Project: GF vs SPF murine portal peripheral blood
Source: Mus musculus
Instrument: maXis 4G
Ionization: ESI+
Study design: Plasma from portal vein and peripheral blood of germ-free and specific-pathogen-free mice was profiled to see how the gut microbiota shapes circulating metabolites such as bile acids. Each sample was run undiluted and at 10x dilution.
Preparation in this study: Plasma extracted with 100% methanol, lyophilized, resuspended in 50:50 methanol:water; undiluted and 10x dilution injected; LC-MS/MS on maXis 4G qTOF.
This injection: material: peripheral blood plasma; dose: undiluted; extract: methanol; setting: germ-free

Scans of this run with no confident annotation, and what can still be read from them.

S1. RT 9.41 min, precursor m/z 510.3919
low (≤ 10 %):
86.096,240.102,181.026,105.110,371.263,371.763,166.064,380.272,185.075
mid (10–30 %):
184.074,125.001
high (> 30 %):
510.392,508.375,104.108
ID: Fragments with one fitting formula: 104.108 C5H14NO+, 86.096 C5H12N+. Possible markers: 104.108 (choline).

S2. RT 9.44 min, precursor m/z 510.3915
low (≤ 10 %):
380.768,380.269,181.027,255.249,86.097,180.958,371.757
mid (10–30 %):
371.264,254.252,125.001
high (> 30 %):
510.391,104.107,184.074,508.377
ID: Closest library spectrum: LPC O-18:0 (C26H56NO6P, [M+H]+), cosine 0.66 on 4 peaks; too weak to name it. Candidate ion formulas, none certain: C26H57NO6P+ 0.60. If right, neutral C26H56NO6P, [M+H]+. Under C26H57NO6P+: fragment formulas: 184.074 C5H15NO4P+, 181.027 C5H10O5P+, 125.001 C2H6O4P+, 104.107 C5H14NO+, 86.097 C5H12N+.

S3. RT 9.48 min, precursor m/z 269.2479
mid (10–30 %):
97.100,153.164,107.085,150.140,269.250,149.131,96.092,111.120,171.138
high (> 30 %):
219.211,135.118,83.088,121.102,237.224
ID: The ion is C17H33O2+. A better scan would help confirm this.

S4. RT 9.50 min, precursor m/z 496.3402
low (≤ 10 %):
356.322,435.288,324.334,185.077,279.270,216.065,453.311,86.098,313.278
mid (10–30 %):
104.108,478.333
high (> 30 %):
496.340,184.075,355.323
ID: The ion is C24H51NO7P+. A better scan would help confirm this.
Annotated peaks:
86.098 C5H12N+
104.108 C5H14NO+
184.075 C5H15NO4P+
216.065 C5H15NO6P+
279.270 C19H35O+
355.323 C22H43O3+
435.288 C22H44O6P+ loss of C2H7NO
478.333 C24H49NO6P+ loss of H2O
496.340 C24H51NO7P+ precursor

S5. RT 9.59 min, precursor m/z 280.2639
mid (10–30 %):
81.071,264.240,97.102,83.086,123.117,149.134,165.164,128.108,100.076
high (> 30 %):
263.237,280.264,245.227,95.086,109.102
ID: Probably FA 18:2 amide, C18H33NO, as [M+H]+.
Annotated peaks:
81.071 C6H9+
83.086 C6H11+
95.086 C7H11+
97.102 C7H13+
100.076 C5H10NO+
109.102 C8H13+
123.117 C9H15+
128.108 C7H14NO+
149.134 C11H17+
165.164 C12H21+
245.227 C18H29+ loss of H2O + NH3
263.237 C18H31O+ loss of NH3
280.264 C18H34NO+ precursor

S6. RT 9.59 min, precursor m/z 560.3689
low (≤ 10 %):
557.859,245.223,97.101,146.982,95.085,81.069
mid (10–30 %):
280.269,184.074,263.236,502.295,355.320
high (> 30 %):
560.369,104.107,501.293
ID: Probably LPC 19:0, C27H56NO7P, as [M+Na]+.

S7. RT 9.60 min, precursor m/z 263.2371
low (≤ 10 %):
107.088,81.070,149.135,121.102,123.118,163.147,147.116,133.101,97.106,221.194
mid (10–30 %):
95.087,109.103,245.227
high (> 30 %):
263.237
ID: The ion is C18H31O+. Class: Fatty Acyls.
Annotated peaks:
81.070 C6H9+
95.087 C7H11+
109.103 C8H13+
121.102 C9H13+
123.118 C9H15+
133.101 C10H13+
245.227 C18H29+ loss of H2O
263.237 C18H31O+ precursor

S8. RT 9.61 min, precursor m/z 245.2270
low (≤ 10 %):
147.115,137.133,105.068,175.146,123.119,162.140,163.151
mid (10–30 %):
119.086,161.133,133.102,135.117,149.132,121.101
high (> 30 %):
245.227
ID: The ion is C18H29+. May be an in-source fragment.

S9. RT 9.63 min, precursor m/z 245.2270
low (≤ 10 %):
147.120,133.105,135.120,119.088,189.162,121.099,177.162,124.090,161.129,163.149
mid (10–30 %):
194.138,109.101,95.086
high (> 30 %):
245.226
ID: Fragments with one fitting formula: 163.149 C12H19+, 95.086 C7H11+.

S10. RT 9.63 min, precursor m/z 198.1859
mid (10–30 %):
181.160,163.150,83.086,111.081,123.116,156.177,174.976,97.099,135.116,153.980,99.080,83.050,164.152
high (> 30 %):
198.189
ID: Precursor loses NH3 to 181.160, H2O + NH3 to 163.150, C2H2O to 156.177. Fragments with one fitting formula: 111.081 C7H11O+, 83.086 C6H11+, 83.050 C5H7O+.

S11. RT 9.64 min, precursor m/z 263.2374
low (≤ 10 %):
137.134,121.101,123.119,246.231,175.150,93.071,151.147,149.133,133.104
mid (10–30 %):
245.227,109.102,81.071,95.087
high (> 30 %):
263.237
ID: The ion is C18H31O+.
Annotated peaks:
81.071 C6H9+
93.071 C7H9+
95.087 C7H11+
109.102 C8H13+
121.101 C9H13+
137.134 C10H17+
149.133 C11H17+
245.227 C18H29+ loss of H2O
263.237 C18H31O+ precursor

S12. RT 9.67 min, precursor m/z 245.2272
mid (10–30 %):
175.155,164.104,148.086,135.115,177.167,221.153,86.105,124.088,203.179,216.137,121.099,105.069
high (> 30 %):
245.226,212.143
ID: Precursor loses C5H8 to 177.167.

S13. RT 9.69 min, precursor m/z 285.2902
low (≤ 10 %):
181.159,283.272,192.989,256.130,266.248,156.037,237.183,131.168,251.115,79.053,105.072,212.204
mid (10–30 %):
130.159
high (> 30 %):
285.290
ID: Best ion formula, uncertain: C17H37N2O+. A better scan would help confirm this.

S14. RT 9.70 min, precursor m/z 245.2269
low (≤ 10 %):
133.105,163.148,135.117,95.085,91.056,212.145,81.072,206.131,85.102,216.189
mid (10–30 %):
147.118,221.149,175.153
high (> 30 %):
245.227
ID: The ion is C18H29+. A better scan would help confirm this.

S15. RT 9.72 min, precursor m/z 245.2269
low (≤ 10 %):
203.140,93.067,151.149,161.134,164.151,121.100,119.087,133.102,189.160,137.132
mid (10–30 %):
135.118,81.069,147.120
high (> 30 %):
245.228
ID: Best ion formula, uncertain: C18H29+.

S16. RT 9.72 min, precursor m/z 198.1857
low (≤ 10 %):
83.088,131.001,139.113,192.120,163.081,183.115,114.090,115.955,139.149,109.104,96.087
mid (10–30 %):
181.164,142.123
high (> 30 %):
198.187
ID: Best ion formula, uncertain: C12H24NO+.

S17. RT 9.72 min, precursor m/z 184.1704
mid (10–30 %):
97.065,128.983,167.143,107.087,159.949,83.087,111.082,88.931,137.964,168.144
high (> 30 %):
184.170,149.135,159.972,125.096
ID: Best ion formula, uncertain: C11H22NO+. A better scan would help confirm this.

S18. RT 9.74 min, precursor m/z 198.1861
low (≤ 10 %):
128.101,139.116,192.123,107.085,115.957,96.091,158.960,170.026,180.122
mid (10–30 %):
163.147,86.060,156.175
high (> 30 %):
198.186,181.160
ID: Best ion formula, uncertain: C12H24NO+. A better scan would help confirm this.

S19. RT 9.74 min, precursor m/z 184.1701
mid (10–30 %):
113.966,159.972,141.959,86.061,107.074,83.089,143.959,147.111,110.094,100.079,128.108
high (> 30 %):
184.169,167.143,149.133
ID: Precursor loses H2O + NH3 to 149.133, C4H8 to 128.108. Fragments with one fitting formula: 128.108 C7H14NO+.

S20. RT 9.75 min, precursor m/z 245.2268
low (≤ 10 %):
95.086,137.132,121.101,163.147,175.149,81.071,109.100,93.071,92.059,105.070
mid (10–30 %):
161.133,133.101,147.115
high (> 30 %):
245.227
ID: The ion is C18H29+. A better scan would help confirm this.
Annotated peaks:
81.071 C6H9+
93.071 C7H9+
95.086 C7H11+
105.070 C8H9+
121.101 C9H13+
133.101 C10H13+
161.133 C12H17+ loss of C6H12
175.149 C13H19+ loss of C5H10
245.227 C18H29+ precursor

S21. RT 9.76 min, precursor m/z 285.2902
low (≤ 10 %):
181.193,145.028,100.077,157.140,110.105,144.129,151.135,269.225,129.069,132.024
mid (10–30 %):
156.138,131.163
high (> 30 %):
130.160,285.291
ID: Ion C17H37N2O+, likely [M+H]+ of C17H36N2O; structure open. A better scan would help confirm this.
Annotated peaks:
130.160 C8H20N+
285.291 C17H37N2O+ precursor

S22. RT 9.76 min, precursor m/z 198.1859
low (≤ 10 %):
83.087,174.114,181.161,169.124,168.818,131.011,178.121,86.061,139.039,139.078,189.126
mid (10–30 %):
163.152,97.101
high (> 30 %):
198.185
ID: Best ion formula, uncertain: C12H24NO+. A better scan would help confirm this.

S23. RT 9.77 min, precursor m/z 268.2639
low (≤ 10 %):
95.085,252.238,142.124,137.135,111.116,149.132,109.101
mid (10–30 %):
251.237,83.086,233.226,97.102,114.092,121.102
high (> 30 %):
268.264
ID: Best ion formula, uncertain: C17H34NO+. A better scan would help confirm this.

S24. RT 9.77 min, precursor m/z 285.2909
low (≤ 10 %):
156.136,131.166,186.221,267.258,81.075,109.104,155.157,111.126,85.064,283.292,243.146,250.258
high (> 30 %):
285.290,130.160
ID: Best ion formula, uncertain: C17H37N2O+. A better scan would help confirm this.
Annotated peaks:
130.160 C8H20N+
285.290 C17H37N2O+ precursor

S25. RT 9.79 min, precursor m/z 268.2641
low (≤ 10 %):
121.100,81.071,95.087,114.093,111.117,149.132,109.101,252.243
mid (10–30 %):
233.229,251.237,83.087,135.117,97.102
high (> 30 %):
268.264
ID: Best ion formula, uncertain: C17H34NO+.
Annotated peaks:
81.071 C6H9+
83.087 C6H11+
95.087 C7H11+
97.102 C7H13+
109.101 C8H13+
111.117 C8H15+
114.093 C6H12NO+
135.117 C10H15+
251.237 C17H31O+ loss of NH3
268.264 C17H34NO+ precursor

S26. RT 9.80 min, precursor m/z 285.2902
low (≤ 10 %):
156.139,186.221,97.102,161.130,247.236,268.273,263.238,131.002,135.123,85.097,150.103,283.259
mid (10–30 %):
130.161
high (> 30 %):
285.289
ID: Fragments with one fitting formula: 156.139 C9H18NO+, 97.102 C7H13+.

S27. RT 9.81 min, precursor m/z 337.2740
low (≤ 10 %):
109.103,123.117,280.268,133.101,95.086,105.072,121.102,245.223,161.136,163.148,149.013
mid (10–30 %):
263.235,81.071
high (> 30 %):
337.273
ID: Fragments with one fitting formula: 133.101 C10H13+, 121.102 C9H13+, 95.086 C7H11+, 81.071 C6H9+.

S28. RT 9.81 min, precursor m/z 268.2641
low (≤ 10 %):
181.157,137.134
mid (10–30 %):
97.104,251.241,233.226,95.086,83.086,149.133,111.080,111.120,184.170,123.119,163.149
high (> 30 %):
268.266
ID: Best ion formula, uncertain: C17H34NO+. A better scan would help confirm this.

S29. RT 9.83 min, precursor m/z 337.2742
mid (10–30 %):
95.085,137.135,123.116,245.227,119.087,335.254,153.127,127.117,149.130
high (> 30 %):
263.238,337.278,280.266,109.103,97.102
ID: Fragments with one fitting formula: 97.102 C7H13+, 95.085 C7H11+.
